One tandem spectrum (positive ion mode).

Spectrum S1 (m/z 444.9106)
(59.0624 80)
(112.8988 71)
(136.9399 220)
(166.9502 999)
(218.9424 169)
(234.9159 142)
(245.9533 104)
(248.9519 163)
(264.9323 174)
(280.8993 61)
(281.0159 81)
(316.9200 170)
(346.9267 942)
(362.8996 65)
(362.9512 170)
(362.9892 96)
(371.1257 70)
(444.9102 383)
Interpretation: Reads as inorganic or metal-containing ion. RT = 0.4 min

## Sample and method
This injection: run type: pooled QC; method: positive mode QTOF lipidomics
Study: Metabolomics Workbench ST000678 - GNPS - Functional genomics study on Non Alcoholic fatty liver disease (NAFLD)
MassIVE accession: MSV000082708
